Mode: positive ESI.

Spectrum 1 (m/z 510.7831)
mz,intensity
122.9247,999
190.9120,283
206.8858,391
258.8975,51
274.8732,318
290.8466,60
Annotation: Likely inorganic or metal-containing ion. Elutes at 1.8 min.

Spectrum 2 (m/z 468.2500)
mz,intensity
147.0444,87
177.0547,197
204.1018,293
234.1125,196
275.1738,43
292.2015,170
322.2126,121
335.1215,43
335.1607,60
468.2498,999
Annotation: [M+H]+ of C26H33N3O5; a weak lead is COc1cc(C=CC(=O)NCCCCNCCCNC(=O)C=Cc2ccc(O)cc2)ccc1O or something close to it. Elutes at 3.9 min.
Peaks: 147.0444 C9H7O2+; 177.0547 C10H9O3+; 204.1018 C12H14NO2+; 234.1125 C13H16NO3+; 292.2015 C16H26N3O2+; 322.2126 C17H28N3O3+; 335.1607 C17H23N2O5+; 468.2498 precursor
Chance of each structure for C26H33N3O5 [M+H]+: COc1cc(C=CC(=O)NCCCCNCCCNC(=O)C=Cc2ccc(O)cc2)ccc1O 0.04; COc1cc(C=CC(=O)NCCCN(CCCCN)C(=O)C=Cc2ccc(O)cc2)ccc1O 0.04; COc1cc(C=CC(=O)NCCCNCCCCNC(=O)C=Cc2ccc(O)cc2)ccc1O 0.03; COc1cc(C=CC(=O)N(CCCCN)CCCNC(=O)C=Cc2ccc(O)cc2)ccc1O 0.03; none of these 0.86

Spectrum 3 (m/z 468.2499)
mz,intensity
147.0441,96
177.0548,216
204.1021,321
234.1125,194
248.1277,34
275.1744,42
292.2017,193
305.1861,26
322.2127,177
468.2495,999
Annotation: [M+H]+ of C26H33N3O5; a weak lead is COc1cc(C=CC(=O)NCCCCN(CCCN)C(=O)C=Cc2ccc(O)cc2)ccc1O or something close to it. Elutes at 4.0 min.
Peaks: 147.0441 C9H7O2+; 177.0548 C10H9O3+; 204.1021 C12H14NO2+; 234.1125 C13H16NO3+; 248.1277 C14H18NO3+; 275.1744 C16H23N2O2+; 292.2017 C16H26N3O2+; 305.1861 C17H25N2O3+; 322.2127 C17H28N3O3+; 468.2495 precursor
Chance of each structure for C26H33N3O5 [M+H]+: COc1cc(C=CC(=O)NCCCCN(CCCN)C(=O)C=Cc2ccc(O)cc2)ccc1O 0.12; COc1cc(C=CC(=O)NCCCCNCCCNC(=O)C=Cc2ccc(O)cc2)ccc1O 0.11; COc1cc(C=CC(=O)N(CCCCN)CCCNC(=O)C=Cc2ccc(O)cc2)ccc1O 0.10; COc1cc(C=CC(=O)NCCCNCCCCNC(=O)C=Cc2ccc(O)cc2)ccc1O 0.05; none of these 0.62

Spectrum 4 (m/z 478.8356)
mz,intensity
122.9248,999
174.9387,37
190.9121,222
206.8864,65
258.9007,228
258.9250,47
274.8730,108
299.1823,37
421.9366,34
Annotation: Likely inorganic or metal-containing ion. Elutes at 1.8 min.

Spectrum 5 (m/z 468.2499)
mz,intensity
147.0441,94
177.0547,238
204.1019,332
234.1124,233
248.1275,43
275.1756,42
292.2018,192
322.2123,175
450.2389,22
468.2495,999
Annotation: [M+H]+ of C26H33N3O5; a weak lead is COc1cc(C=CC(=O)NCCCCN(CCCN)C(=O)C=Cc2ccc(O)cc2)ccc1O or something close to it. Elutes at 4.1 min.
Peaks: 147.0441 C9H7O2+; 177.0547 C10H9O3+; 204.1019 C12H14NO2+; 234.1124 C13H16NO3+; 248.1275 C14H18NO3+; 275.1756 C16H23N2O2+; 292.2018 C16H26N3O2+; 322.2123 C17H28N3O3+; 450.2389 C26H32N3O4+ (loss of H2O); 468.2495 precursor
Chance of each structure for C26H33N3O5 [M+H]+: COc1cc(C=CC(=O)NCCCCN(CCCN)C(=O)C=Cc2ccc(O)cc2)ccc1O 0.12; COc1cc(C=CC(=O)NCCCCNCCCNC(=O)C=Cc2ccc(O)cc2)ccc1O 0.11; COc1cc(C=CC(=O)N(CCCCN)CCCNC(=O)C=Cc2ccc(O)cc2)ccc1O 0.10; COc1cc(C=CC(=O)NCCCNCCCCNC(=O)C=Cc2ccc(O)cc2)ccc1O 0.05; none of these 0.62

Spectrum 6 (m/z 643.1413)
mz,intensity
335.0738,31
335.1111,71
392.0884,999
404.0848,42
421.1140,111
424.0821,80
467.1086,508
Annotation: Tentative composition C29H27N2O15+. Elutes at 4.0 min.
Peaks: 335.1111 C17H19O7+; 392.0884 C22H16O7+•; 421.1140 C20H21O10+; 467.1086 C23H19N2O9+

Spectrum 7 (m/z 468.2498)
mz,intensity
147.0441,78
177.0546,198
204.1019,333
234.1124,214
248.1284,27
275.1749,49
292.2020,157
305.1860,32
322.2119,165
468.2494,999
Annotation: [M+H]+ of C26H33N3O5; a weak lead is COc1cc(C=CC(=O)NCCCCNCCCNC(=O)C=Cc2ccc(O)cc2)ccc1O or something close to it. Elutes at 4.1 min.
Peaks: 147.0441 C9H7O2+; 177.0546 C10H9O3+; 204.1019 C12H14NO2+; 234.1124 C13H16NO3+; 248.1284 C14H18NO3+; 275.1749 C16H23N2O2+; 292.2020 C16H26N3O2+; 305.1860 C17H25N2O3+; 322.2119 C17H28N3O3+; 468.2494 precursor
Chance of each structure for C26H33N3O5 [M+H]+: COc1cc(C=CC(=O)NCCCCNCCCNC(=O)C=Cc2ccc(O)cc2)ccc1O 0.04; COc1cc(C=CC(=O)NCCCN(CCCCN)C(=O)C=Cc2ccc(O)cc2)ccc1O 0.04; COc1cc(C=CC(=O)NCCCNCCCCNC(=O)C=Cc2ccc(O)cc2)ccc1O 0.03; COc1cc(C=CC(=O)N(CCCCN)CCCNC(=O)C=Cc2ccc(O)cc2)ccc1O 0.03; none of these 0.86

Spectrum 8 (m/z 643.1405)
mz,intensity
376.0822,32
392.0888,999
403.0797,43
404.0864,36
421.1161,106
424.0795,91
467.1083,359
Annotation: Tentative composition C29H27N2O15+. Elutes at 4.2 min.
Peaks: 392.0888 C22H16O7+•; 421.1161 C23H19NO7+•; 467.1083 C23H19N2O9+

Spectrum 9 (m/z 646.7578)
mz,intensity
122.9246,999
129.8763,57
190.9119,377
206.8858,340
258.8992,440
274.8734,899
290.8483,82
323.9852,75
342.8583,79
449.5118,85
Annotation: Likely inorganic or metal-containing ion. Elutes at 1.8 min.

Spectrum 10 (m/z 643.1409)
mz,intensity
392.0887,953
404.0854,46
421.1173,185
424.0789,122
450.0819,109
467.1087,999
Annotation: Tentative composition C29H27N2O15+. Elutes at 4.0 min.
Peaks: 392.0887 C22H16O7+•; 421.1173 C26H17N2O4+; 424.0789 C22H16O9+•; 450.0819 C23H16NO9+; 467.1087 C23H19N2O9+

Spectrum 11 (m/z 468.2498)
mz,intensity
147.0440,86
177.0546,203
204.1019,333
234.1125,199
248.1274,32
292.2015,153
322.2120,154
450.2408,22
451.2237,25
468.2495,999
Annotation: [M+H]+ of C26H33N3O5; a weak lead is COc1cc(C=CC(=O)NCCCCNCCCNC(=O)C=Cc2ccc(O)cc2)ccc1O or something close to it. Elutes at 4.1 min.
Peaks: 147.0440 C9H7O2+; 177.0546 C10H9O3+; 204.1019 C12H14NO2+; 234.1125 C13H16NO3+; 248.1274 C14H18NO3+; 292.2015 C16H26N3O2+; 322.2120 C17H28N3O3+; 450.2408 C26H32N3O4+ (loss of H2O); 451.2237 C26H31N2O5+ (loss of NH3); 468.2495 precursor
Chance of each structure for C26H33N3O5 [M+H]+: COc1cc(C=CC(=O)NCCCCNCCCNC(=O)C=Cc2ccc(O)cc2)ccc1O 0.04; COc1cc(C=CC(=O)NCCCN(CCCCN)C(=O)C=Cc2ccc(O)cc2)ccc1O 0.04; COc1cc(C=CC(=O)NCCCNCCCCNC(=O)C=Cc2ccc(O)cc2)ccc1O 0.03; COc1cc(C=CC(=O)N(CCCCN)CCCNC(=O)C=Cc2ccc(O)cc2)ccc1O 0.03; none of these 0.86

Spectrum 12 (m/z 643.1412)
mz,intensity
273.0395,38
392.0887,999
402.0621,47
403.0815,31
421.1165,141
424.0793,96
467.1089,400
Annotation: Tentative composition C29H27N2O15+. Elutes at 4.0 min.
Peaks: 392.0887 C22H16O7+•; 402.0621 C22H12NO7+; 467.1089 C23H19N2O9+

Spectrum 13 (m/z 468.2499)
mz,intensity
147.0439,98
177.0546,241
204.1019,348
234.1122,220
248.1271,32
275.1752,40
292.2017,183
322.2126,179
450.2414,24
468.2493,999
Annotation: [M+H]+ of C26H33N3O5; a weak lead is COc1cc(C=CC(=O)NCCCCNCCCNC(=O)C=Cc2ccc(O)cc2)ccc1O or something close to it. Elutes at 4.2 min.
Peaks: 147.0439 C9H7O2+; 177.0546 C10H9O3+; 204.1019 C12H14NO2+; 234.1122 C13H16NO3+; 248.1271 C14H18NO3+; 275.1752 C16H23N2O2+; 292.2017 C16H26N3O2+; 322.2126 C17H28N3O3+; 450.2414 C26H32N3O4+ (loss of H2O); 468.2493 precursor
Chance of each structure for C26H33N3O5 [M+H]+: COc1cc(C=CC(=O)NCCCCNCCCNC(=O)C=Cc2ccc(O)cc2)ccc1O 0.04; COc1cc(C=CC(=O)NCCCN(CCCCN)C(=O)C=Cc2ccc(O)cc2)ccc1O 0.04; COc1cc(C=CC(=O)NCCCNCCCCNC(=O)C=Cc2ccc(O)cc2)ccc1O 0.03; COc1cc(C=CC(=O)N(CCCCN)CCCNC(=O)C=Cc2ccc(O)cc2)ccc1O 0.03; none of these 0.86

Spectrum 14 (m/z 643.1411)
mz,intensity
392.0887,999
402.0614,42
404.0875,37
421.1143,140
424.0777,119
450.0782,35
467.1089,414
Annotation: Tentative composition C29H27N2O15+. Elutes at 4.1 min.
Peaks: 392.0887 C22H16O7+•; 402.0614 C22H12NO7+; 421.1143 C20H21O10+; 424.0777 C22H16O9+•; 467.1089 C23H19N2O9+

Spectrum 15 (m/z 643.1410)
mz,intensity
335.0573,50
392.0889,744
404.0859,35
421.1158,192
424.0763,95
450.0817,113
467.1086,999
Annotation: Tentative composition C29H27N2O15+. Elutes at 4.0 min.
Peaks: 335.0573 C7H15N2O13+; 392.0889 C22H16O7+•; 421.1158 C23H19NO7+•; 450.0817 C23H16NO9+; 467.1086 C23H19N2O9+

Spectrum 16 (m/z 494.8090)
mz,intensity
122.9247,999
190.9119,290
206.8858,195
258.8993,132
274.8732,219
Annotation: Likely inorganic or metal-containing ion. Elutes at 1.8 min.

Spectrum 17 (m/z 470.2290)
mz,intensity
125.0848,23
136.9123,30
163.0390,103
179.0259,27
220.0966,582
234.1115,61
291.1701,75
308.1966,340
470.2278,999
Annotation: [M+H]+ of C25H31N3O6; a weak lead is NCCCN(CCCCNC(=O)C=Cc1ccc(O)c(O)c1)C(=O)C=Cc1ccc(O)c(O)c1 or something close to it. Elutes at 3.8 min.
Peaks: 163.0390 C9H7O3+; 220.0966 C12H14NO3+; 234.1115 C13H16NO3+; 291.1701 C16H23N2O3+; 308.1966 C16H26N3O3+; 470.2278 precursor
Chance of each structure for C25H31N3O6 [M+H]+: Di-caffeoyl-spermidine, O=C(C=Cc1ccc(O)c(O)c1)NCCCCNCCCNC(=O)C=Cc1ccc(O)c(O)c1 0.30; NCCCCN(CCCNC(=O)C=Cc1ccc(O)c(O)c1)C(=O)C=Cc1ccc(O)c(O)c1 0.11; NCCCN(CCCCNC(=O)C=Cc1ccc(O)c(O)c1)C(=O)C=Cc1ccc(O)c(O)c1 0.06; none of these 0.53

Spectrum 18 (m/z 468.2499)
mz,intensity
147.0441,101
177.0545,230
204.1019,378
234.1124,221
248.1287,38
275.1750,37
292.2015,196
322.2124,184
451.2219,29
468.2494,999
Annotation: [M+H]+ of C26H33N3O5; a weak lead is COc1cc(C=CC(=O)NCCCCN(CCCN)C(=O)C=Cc2ccc(O)cc2)ccc1O or something close to it. Elutes at 4.1 min.
Peaks: 147.0441 C9H7O2+; 177.0545 C10H9O3+; 204.1019 C12H14NO2+; 234.1124 C13H16NO3+; 248.1287 C14H18NO3+; 275.1750 C16H23N2O2+; 292.2015 C16H26N3O2+; 322.2124 C17H28N3O3+; 451.2219 C26H31N2O5+ (loss of NH3); 468.2494 precursor
Chance of each structure for C26H33N3O5 [M+H]+: COc1cc(C=CC(=O)NCCCCN(CCCN)C(=O)C=Cc2ccc(O)cc2)ccc1O 0.12; COc1cc(C=CC(=O)NCCCCNCCCNC(=O)C=Cc2ccc(O)cc2)ccc1O 0.11; COc1cc(C=CC(=O)N(CCCCN)CCCNC(=O)C=Cc2ccc(O)cc2)ccc1O 0.10; COc1cc(C=CC(=O)NCCCNCCCCNC(=O)C=Cc2ccc(O)cc2)ccc1O 0.05; none of these 0.62

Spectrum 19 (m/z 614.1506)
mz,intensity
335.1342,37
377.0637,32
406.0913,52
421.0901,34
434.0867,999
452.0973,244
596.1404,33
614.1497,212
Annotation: Precursor loses C6H10O5 to 452.0973, C6H12O6 to 434.0867. Elutes at 3.7 min.

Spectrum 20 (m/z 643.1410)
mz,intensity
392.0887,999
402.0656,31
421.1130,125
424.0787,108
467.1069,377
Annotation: Tentative composition C29H27N2O15+. Elutes at 4.1 min.
Peaks: 392.0887 C22H16O7+•; 421.1130 C20H21O10+; 424.0787 C22H16O9+•

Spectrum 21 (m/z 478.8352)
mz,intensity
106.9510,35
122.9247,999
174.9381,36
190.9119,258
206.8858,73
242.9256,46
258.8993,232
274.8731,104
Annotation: Likely inorganic or metal-containing ion. Elutes at 1.8 min.

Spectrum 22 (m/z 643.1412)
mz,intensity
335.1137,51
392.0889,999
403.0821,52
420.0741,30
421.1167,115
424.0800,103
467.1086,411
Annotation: Tentative composition C29H27N2O15+. Elutes at 4.0 min.
Peaks: 335.1137 C17H19O7+; 392.0889 C22H16O7+•; 424.0800 C22H16O9+•; 467.1086 C23H19N2O9+

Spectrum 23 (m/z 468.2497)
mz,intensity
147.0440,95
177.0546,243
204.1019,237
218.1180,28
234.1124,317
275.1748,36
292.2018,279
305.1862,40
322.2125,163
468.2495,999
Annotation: [M+H]+ of C26H33N3O5; a weak lead is COc1cc(C=CC(=O)NCCCCNCCCNC(=O)C=Cc2ccc(O)cc2)ccc1O or something close to it. Elutes at 4.2 min.
Peaks: 147.0440 C9H7O2+; 177.0546 C10H9O3+; 204.1019 C12H14NO2+; 218.1180 C13H16NO2+; 234.1124 C13H16NO3+; 275.1748 C16H23N2O2+; 292.2018 C16H26N3O2+; 305.1862 C17H25N2O3+; 322.2125 C17H28N3O3+; 468.2495 precursor
Chance of each structure for C26H33N3O5 [M+H]+: COc1cc(C=CC(=O)NCCCCNCCCNC(=O)C=Cc2ccc(O)cc2)ccc1O 0.04; COc1cc(C=CC(=O)NCCCN(CCCCN)C(=O)C=Cc2ccc(O)cc2)ccc1O 0.04; COc1cc(C=CC(=O)NCCCNCCCCNC(=O)C=Cc2ccc(O)cc2)ccc1O 0.03; COc1cc(C=CC(=O)N(CCCCN)CCCNC(=O)C=Cc2ccc(O)cc2)ccc1O 0.03; none of these 0.86

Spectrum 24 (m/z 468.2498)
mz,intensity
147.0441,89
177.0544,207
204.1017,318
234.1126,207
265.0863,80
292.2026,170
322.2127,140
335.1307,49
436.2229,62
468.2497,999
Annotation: [M+H]+ of C26H33N3O5; a weak lead is COc1cc(C=CC(=O)NCCCCNCCCNC(=O)C=Cc2ccc(O)cc2)ccc1O or something close to it. Elutes at 3.9 min.
Peaks: 147.0441 C9H7O2+; 177.0544 C10H9O3+; 204.1017 C12H14NO2+; 234.1126 C13H16NO3+; 265.0863 C17H13O3+; 292.2026 C16H26N3O2+; 322.2127 C17H28N3O3+; 335.1307 C24H17NO+•; 436.2229 C25H30N3O4+ (loss of CH4O); 468.2497 precursor
Chance of each structure for C26H33N3O5 [M+H]+: COc1cc(C=CC(=O)NCCCCNCCCNC(=O)C=Cc2ccc(O)cc2)ccc1O 0.04; COc1cc(C=CC(=O)NCCCN(CCCCN)C(=O)C=Cc2ccc(O)cc2)ccc1O 0.04; COc1cc(C=CC(=O)NCCCNCCCCNC(=O)C=Cc2ccc(O)cc2)ccc1O 0.03; COc1cc(C=CC(=O)N(CCCCN)CCCNC(=O)C=Cc2ccc(O)cc2)ccc1O 0.03; none of these 0.86

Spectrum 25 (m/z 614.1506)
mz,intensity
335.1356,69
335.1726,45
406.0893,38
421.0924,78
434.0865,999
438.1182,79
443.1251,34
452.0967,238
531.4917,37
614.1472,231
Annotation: Precursor loses C6H10O5 to 452.0967, C6H12O6 to 434.0865. Ranked ion formulas (unconfirmed): C29H28NO14+, score 0.75. If C29H28NO14+: main product ions: 452.0967 C23H18NO9+, 438.1182 C23H20NO8+, 434.0865 C23H16NO8+, 421.0924 C23H17O8+. Elutes at 3.8 min.

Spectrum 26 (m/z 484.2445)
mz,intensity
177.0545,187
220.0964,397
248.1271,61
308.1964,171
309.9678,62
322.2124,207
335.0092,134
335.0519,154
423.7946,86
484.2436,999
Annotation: Likely Caffeoyl,feruloyl-spermidine, COc1cc(C=CC(=O)NCCCCNCCCNC(=O)C=Cc2ccc(O)c(O)c2)ccc1O or a close isomer (C26H33N3O6, [M+H]+). Elutes at 4.1 min.
Peaks: 177.0545 C10H9O3+; 220.0964 C12H14NO3+; 248.1271 C14H18NO3+; 308.1964 C16H26N3O3+; 322.2124 C17H28N3O3+; 484.2436 precursor
Chance of each structure for C26H33N3O6 [M+H]+: Caffeoyl,feruloyl-spermidine, COc1cc(C=CC(=O)NCCCCNCCCNC(=O)C=Cc2ccc(O)c(O)c2)ccc1O 0.20; COc1ccc(C=CC(=O)NCCCCNCCCNC(=O)C=Cc2ccc(O)c(O)c2)cc1O (in silico) 0.03; none of these 0.77

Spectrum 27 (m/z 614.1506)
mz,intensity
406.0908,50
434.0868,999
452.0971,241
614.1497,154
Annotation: Precursor loses C6H10O5 to 452.0971, C6H12O6 to 434.0868. Elutes at 3.7 min.

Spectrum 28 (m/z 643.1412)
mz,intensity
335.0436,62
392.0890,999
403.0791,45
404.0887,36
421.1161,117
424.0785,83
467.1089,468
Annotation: Tentative composition C29H27N2O15+. Elutes at 4.1 min.
Peaks: 392.0890 C22H16O7+•; 403.0791 C18H15N2O9+; 421.1161 C23H19NO7+•; 467.1089 C23H19N2O9+

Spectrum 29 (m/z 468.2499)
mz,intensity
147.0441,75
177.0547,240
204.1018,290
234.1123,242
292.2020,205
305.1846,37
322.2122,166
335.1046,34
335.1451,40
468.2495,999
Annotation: [M+H]+ of C26H33N3O5; a weak lead is COc1cc(C=CC(=O)NCCCCNCCCNC(=O)C=Cc2ccc(O)cc2)ccc1O or something close to it. Elutes at 4.0 min.
Peaks: 147.0441 C9H7O2+; 177.0547 C10H9O3+; 204.1018 C12H14NO2+; 234.1123 C13H16NO3+; 292.2020 C16H26N3O2+; 322.2122 C17H28N3O3+; 335.1451 C25H19O+; 468.2495 precursor
Chance of each structure for C26H33N3O5 [M+H]+: COc1cc(C=CC(=O)NCCCCNCCCNC(=O)C=Cc2ccc(O)cc2)ccc1O 0.04; COc1cc(C=CC(=O)NCCCN(CCCCN)C(=O)C=Cc2ccc(O)cc2)ccc1O 0.04; COc1cc(C=CC(=O)NCCCNCCCCNC(=O)C=Cc2ccc(O)cc2)ccc1O 0.03; COc1cc(C=CC(=O)N(CCCCN)CCCNC(=O)C=Cc2ccc(O)cc2)ccc1O 0.03; none of these 0.86

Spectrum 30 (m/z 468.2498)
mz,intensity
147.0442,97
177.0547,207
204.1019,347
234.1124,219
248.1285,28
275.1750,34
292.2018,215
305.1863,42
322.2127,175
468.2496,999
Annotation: [M+H]+ of C26H33N3O5; a weak lead is COc1cc(C=CC(=O)NCCCCNCCCNC(=O)C=Cc2ccc(O)cc2)ccc1O or something close to it. Elutes at 4.0 min.
Peaks: 147.0442 C9H7O2+; 177.0547 C10H9O3+; 204.1019 C12H14NO2+; 234.1124 C13H16NO3+; 248.1285 C14H18NO3+; 275.1750 C16H23N2O2+; 292.2018 C16H26N3O2+; 305.1863 C17H25N2O3+; 322.2127 C17H28N3O3+; 468.2496 precursor
Chance of each structure for C26H33N3O5 [M+H]+: COc1cc(C=CC(=O)NCCCCNCCCNC(=O)C=Cc2ccc(O)cc2)ccc1O 0.04; COc1cc(C=CC(=O)NCCCN(CCCCN)C(=O)C=Cc2ccc(O)cc2)ccc1O 0.04; COc1cc(C=CC(=O)NCCCNCCCCNC(=O)C=Cc2ccc(O)cc2)ccc1O 0.03; COc1cc(C=CC(=O)N(CCCCN)CCCNC(=O)C=Cc2ccc(O)cc2)ccc1O 0.03; none of these 0.86

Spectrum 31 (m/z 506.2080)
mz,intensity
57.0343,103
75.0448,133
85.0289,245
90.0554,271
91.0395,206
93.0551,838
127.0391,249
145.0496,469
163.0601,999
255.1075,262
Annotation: Tentative composition C18H36NO15+. Elutes at 1.8 min.
Peaks: 57.0343 C3H5O+; 75.0448 C3H7O2+; 85.0289 C4H5O2+; 91.0395 C3H7O3+; 93.0551 C3H9O3+; 127.0391 C6H7O3+; 145.0496 C6H9O4+; 163.0601 C6H11O5+; 255.1075 C9H19O8+

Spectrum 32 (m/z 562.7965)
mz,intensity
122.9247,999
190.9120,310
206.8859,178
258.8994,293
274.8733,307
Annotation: Likely inorganic or metal-containing ion. Elutes at 1.8 min.

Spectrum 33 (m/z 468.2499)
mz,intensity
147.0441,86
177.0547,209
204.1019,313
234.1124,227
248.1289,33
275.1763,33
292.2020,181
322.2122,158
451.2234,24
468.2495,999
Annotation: [M+H]+ of C26H33N3O5; a weak lead is COc1cc(C=CC(=O)NCCCCN(CCCN)C(=O)C=Cc2ccc(O)cc2)ccc1O or something close to it. Elutes at 4.1 min.
Peaks: 147.0441 C9H7O2+; 177.0547 C10H9O3+; 204.1019 C12H14NO2+; 234.1124 C13H16NO3+; 248.1289 C14H18NO3+; 275.1763 C16H23N2O2+; 292.2020 C16H26N3O2+; 322.2122 C17H28N3O3+; 451.2234 C26H31N2O5+ (loss of NH3); 468.2495 precursor
Chance of each structure for C26H33N3O5 [M+H]+: COc1cc(C=CC(=O)NCCCCN(CCCN)C(=O)C=Cc2ccc(O)cc2)ccc1O 0.12; COc1cc(C=CC(=O)NCCCCNCCCNC(=O)C=Cc2ccc(O)cc2)ccc1O 0.11; COc1cc(C=CC(=O)N(CCCCN)CCCNC(=O)C=Cc2ccc(O)cc2)ccc1O 0.10; COc1cc(C=CC(=O)NCCCNCCCCNC(=O)C=Cc2ccc(O)cc2)ccc1O 0.05; none of these 0.62

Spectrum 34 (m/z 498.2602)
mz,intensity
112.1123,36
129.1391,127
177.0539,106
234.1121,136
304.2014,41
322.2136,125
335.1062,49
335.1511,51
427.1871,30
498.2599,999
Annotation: [M+H]+ of C27H35N3O6; a weak lead is COc1cc(C=CC(=O)N(CCCCNCCCN)C(=O)C=Cc2ccc(O)c(OC)c2)ccc1O or something close to it. Elutes at 3.7 min.
Peaks: 112.1123 C7H14N+; 129.1391 C7H17N2+; 177.0539 C10H9O3+; 234.1121 C13H16NO3+; 304.2014 C17H26N3O2+; 322.2136 C17H28N3O3+; 335.1511 C21H21NO3+•; 427.1871 C23H27N2O6+ (loss of C4H9N); 498.2599 precursor
Chance of each structure for C27H35N3O6 [M+H]+: Di-feruloyl-spermidine, COc1cc(C=CC(=O)NCCCCNCCCNC(=O)C=Cc2ccc(O)c(OC)c2)ccc1O 0.30; COc1cc(C=CC(=O)N(CCCCNCCCN)C(=O)C=Cc2ccc(O)c(OC)c2)ccc1O 0.23; COc1cc(C=CC(=O)NCCCN(CCCCN)C(=O)C=Cc2ccc(O)c(OC)c2)ccc1O 0.17; COc1cc(C=CC(=O)NCCCCN(CCCN)C(=O)C=Cc2ccc(O)c(OC)c2)ccc1O 0.05; none of these 0.25

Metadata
Sample origin: Silybum marianum
MS platform: Orbitrap Fusion
Setting: botanical garden, adult live plants
Material: leaf
Title: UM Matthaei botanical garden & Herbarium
Keywords: Plant peptides
Accession: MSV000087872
